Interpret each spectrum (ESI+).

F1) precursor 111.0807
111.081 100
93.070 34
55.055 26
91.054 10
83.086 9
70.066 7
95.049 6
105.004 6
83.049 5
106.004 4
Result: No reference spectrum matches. No confident formula. Precursor loses H2O to 93.070, CO to 83.086, C2H4 to 83.049. By mass alone: 95.049 C6H7O+, 93.070 C7H9+, 83.086 C6H11+, 83.049 C5H7O+, 70.066 C4H8N+, 55.055 C4H7+. Eluted at 3.0 min.

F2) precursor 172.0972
111.081 100 C7H11O+ (loss of CH3NO2)
100.112 60 C6H14N+ (loss of C2O3)
142.147 28
93.070 9 C7H9+ (loss of CH5NO3)
113.108 8
112.084 7
128.144 7
72.081 6 C4H10N+
86.097 5 C5H12N+ (loss of C3H2O3)
101.116 5
Result: C8H14NO3+; most likely C8H13NO3 as [M+H]+. No structure assigned. Eluted at 3.0 min.

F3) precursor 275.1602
111.081 100 C7H11O+
95.086 39 C7H11+
113.096 22 C7H13O+
174.113 17 C8H16NO3+
192.123 12 C8H18NO4+ (loss of C4H5NO)
112.084 9
62.024 8 CH4NO2+
83.086 6 C6H11+
172.097 4 C8H14NO3+
93.070 4 C7H9+
Result: Tentative composition C12H23N2O5+. Another ion of the same compound would help confirm this. Eluted at 3.0 min.

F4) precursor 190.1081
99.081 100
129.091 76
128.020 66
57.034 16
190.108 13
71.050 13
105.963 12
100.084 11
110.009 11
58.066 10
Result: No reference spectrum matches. No confident formula. Precursor loses C5H8O4 to 58.066. By mass alone: 129.091 C7H13O2+, 99.081 C6H11O+, 71.050 C4H7O+, 58.066 C3H8N+, 57.034 C3H5O+. Eluted at 3.2 min.

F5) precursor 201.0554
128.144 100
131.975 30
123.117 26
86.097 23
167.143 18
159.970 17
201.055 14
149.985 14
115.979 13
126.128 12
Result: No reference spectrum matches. No confident formula. Eluted at 3.8 min.

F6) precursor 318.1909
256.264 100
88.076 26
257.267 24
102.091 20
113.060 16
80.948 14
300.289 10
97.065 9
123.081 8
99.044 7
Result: Tentative composition C15H28NO6+. This spectrum alone may not be enough to confirm it. Eluted at 4.3 min.

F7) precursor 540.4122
57.034 100 C3H5O+
157.122 40 C9H17O2+
59.050 30 C3H7O+
99.081 22 C6H11O+
115.076 15 C6H11O2+
64.978 7
200.953 6
117.091 4 C6H13O2+
81.070 4
158.126 3
Result: C27H58NO9+; most likely C27H54O9 as [M+NH4]+. No structure assigned. Class: Organooxygen compounds. Eluted at 5.1 min.
Structure candidates for C27H54O9 [M+NH4]+, most likely first: C=CCOCC(C)OCC(C)OCC(C)OCC(C)OCC(C)OCC(C)OCC(C)OCC(C)O (in silico) (0.19); C=CCOC(C)COC(C)COC(C)COC(C)COC(C)COC(C)COC(C)COC(C)CO (in silico) (0.03); none of these (0.78)

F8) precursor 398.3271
85.029 100 C4H5O2+
398.327 36 precursor
60.081 13 C3H10N+
64.978 13
262.923 12
80.948 9
90.977 8
194.936 6
86.032 5
338.322 4
Result: Tentative composition C23H44NO4+. Class: Fatty Acyls. Eluted at 5.2 min.

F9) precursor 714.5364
57.034 100 C3H5O+
157.122 34 C9H17O2+
59.050 26 C3H7O+
115.076 16 C6H11O2+
99.081 14 C6H11O+
81.070 7 C6H9+
117.091 5 C6H13O2+
101.096 4
482.785 4
158.126 4
Result: Tentative composition C36H76NO12+. Eluted at 5.8 min.
Structure candidates for C36H72O12 [M+NH4]+, most likely first: C=CCOCC(C)OCC(C)OCC(C)OCC(C)OCC(C)OCC(C)OCC(C)OCC(C)OCC(C)OCC(C)OCC(C)O (in silico) (0.14); none of these (0.86)

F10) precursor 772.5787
57.034 100 C3H5O+
59.050 36 C3H7O+
157.123 33 C9H17O2+
115.076 18 C6H11O2+
99.081 13 C6H11O+
158.126 6
550.499 5
737.813 5
767.497 5
463.083 5
Result: C39H82NO13+; most likely C39H78O13 as [M+NH4]+. No structure assigned. Eluted at 6.1 min.
Structure candidates for C39H78O13 [M+NH4]+, most likely first: C=CCOCC(C)OCC(C)OCC(C)OCC(C)OCC(C)OCC(C)OCC(C)OCC(C)OCC(C)OCC(C)OCC(C)OCC(C)O (in silico) (0.13); C=CCOC(C)COC(C)COC(C)COC(C)COC(C)COC(C)COC(C)COC(C)COC(C)COC(C)COC(C)COC(C)CO (in silico) (0.06); none of these (0.81)

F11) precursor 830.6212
57.034 100 C3H5O+
157.123 37 C9H17O2+
59.050 30 C3H7O+
99.081 18 C6H11O+
115.076 12 C6H11O2+
81.070 10 C6H9+
384.925 6
117.091 5 C6H13O2+
739.744 5
233.053 5
Result: C42H88NO14+; most likely C42H84O14 as [M+NH4]+. No structure assigned. Eluted at 6.3 min.
Structure candidates for C42H84O14 [M+NH4]+, most likely first: C=CCOC(C)COC(C)COC(C)COC(C)COC(C)COC(C)COC(C)COC(C)COC(C)COC(C)COC(C)COC(C)COC(C)CO (in silico) (0.15); C=CCOCC(C)OCC(C)OCC(C)OCC(C)OCC(C)OCC(C)OCC(C)OCC(C)OCC(C)OCC(C)OCC(C)OCC(C)OCC(C)O (in silico) (0.06); none of these (0.79)

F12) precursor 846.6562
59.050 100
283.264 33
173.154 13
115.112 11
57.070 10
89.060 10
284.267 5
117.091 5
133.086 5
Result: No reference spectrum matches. No confident formula. By mass alone: 173.154 C10H21O2+, 117.091 C6H13O2+, 115.112 C7H15O+, 89.060 C4H9O2+, 59.050 C3H7O+, 57.070 C4H9+. Eluted at 6.7 min.

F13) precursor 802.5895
283.264 100 C18H35O2+
284.267 22
89.060 22 C4H9O2+
133.086 16 C6H13O3+
317.029 7
768.534 7
614.678 6
87.044 6 C4H7O2+
365.791 6
398.110 6
Result: Likely CCCCCCCCCCCCCCCC(=O)OCCOCCOCCOCCOCCOCCOCCOCCOCCOCCOCCOCCO or a close isomer (C40H80O14, [M+NH4]+). Class: Fatty Acyls. Eluted at 6.8 min.
Structure candidates for C40H80O14 [M+NH4]+, most likely first: CCCCCCCCCCCCCCCC(=O)OCCOCCOCCOCCOCCOCCOCCOCCOCCOCCOCCOCCO (0.71); none of these (0.29)

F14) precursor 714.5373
283.263 100 C18H35O2+
89.060 20 C4H9O2+
284.267 19
133.086 11 C6H13O3+
Result: Likely CCCCCCCCCCCCCCCC(=O)OCCOCCOCCOCCOCCOCCOCCOCCOCCOCCO or a close isomer (C36H72O12, [M+NH4]+). Class: Fatty Acyls. Eluted at 6.8 min.
Structure candidates for C36H72O12 [M+NH4]+, most likely first: CCCCCCCCCCCCCCCC(=O)OCCOCCOCCOCCOCCOCCOCCOCCOCCOCCO (0.74); none of these (0.26)

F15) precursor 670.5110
283.264 100 C18H35O2+
284.267 19
89.060 17 C4H9O2+
133.086 7 C6H13O3+
Result: Likely CCCCCCCCCCCCCCCC(=O)OCCOCCOCCOCCOCCOCCOCCOCCOCCO or a close isomer (C34H68O11, [M+NH4]+). Eluted at 6.9 min.
Structure candidates for C34H68O11 [M+NH4]+, most likely first: CCCCCCCCCCCCCCCC(=O)OCCOCCOCCOCCOCCOCCOCCOCCOCCO (0.71); none of these (0.29)

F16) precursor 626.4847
283.264 100 C18H35O2+
284.267 18
89.060 13 C4H9O2+
133.086 7 C6H13O3+
Result: Likely CCCCCCCCCCCCCCCC(=O)OCCOCCOCCOCCOCCOCCOCCOCCO or a close isomer (C32H64O10, [M+NH4]+). Class: Fatty Acyls. Eluted at 6.9 min.
Structure candidates for C32H64O10 [M+NH4]+, most likely first: CCCCCCCCCCCCCCCC(=O)OCCOCCOCCOCCOCCOCCOCCOCCO (0.79); none of these (0.21)

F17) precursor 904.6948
59.050 100 C3H7O+
173.154 16 C10H21O2+
115.112 10 C7H15O+
57.070 10 C4H9+
117.091 8 C6H13O2+
Result: Tentative composition C46H98NO15+. Eluted at 7.0 min.
Structure candidates for C46H94O15 [M+NH4]+, most likely first: CCCCOCC(C)OCC(C)OCC(C)OCC(C)OCC(C)OCC(C)OCC(C)OCC(C)OCC(C)OCC(C)OCC(C)OCC(C)OCC(C)OCC(C)O (0.30); CCCCOC(C)COC(C)COC(C)COC(C)COC(C)COC(C)COC(C)COC(C)COC(C)COC(C)COC(C)COC(C)COC(C)COC(C)CO (0.16); none of these (0.54)

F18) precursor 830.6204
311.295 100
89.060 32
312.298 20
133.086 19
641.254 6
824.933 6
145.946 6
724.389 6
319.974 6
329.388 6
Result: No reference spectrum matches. No confident formula. By mass alone: 133.086 C6H13O3+, 89.060 C4H9O2+. Eluted at 7.3 min.

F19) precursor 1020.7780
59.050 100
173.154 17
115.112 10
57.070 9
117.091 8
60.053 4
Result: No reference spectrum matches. No confident formula. By mass alone: 173.154 C10H21O2+, 117.091 C6H13O2+, 115.112 C7H15O+, 59.050 C3H7O+, 57.070 C4H9+. Eluted at 7.3 min.

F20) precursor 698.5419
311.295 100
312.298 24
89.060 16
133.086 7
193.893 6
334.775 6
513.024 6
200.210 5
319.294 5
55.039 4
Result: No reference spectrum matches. Candidate ion formulas, none certain: C36H76NO11+ (45% of fragment height). By mass alone: 133.086 C6H13O3+, 89.060 C4H9O2+. Eluted at 7.4 min.

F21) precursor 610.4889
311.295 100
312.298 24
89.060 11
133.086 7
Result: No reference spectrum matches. Candidate ion formulas, none certain: C32H68NO9+ (43% of fragment height). By mass alone: 133.086 C6H13O3+, 89.060 C4H9O2+. Eluted at 7.4 min.

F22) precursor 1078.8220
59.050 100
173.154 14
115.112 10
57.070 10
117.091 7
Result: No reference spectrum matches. No confident formula. By mass alone: 173.154 C10H21O2+, 117.091 C6H13O2+, 115.112 C7H15O+, 59.050 C3H7O+, 57.070 C4H9+. Eluted at 7.5 min.

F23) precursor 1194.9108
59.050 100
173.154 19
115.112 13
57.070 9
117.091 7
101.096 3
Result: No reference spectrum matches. No confident formula. By mass alone: 173.154 C10H21O2+, 117.091 C6H13O2+, 115.112 C7H15O+, 59.050 C3H7O+, 57.070 C4H9+. Eluted at 7.9 min.

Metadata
Organism or sample type: Homo sapiens
Mass spectrometer: Q Exactive
Sample metadata: material: serum
Dataset: U19 T1000 Serum Untargeted Metabolomics
Repository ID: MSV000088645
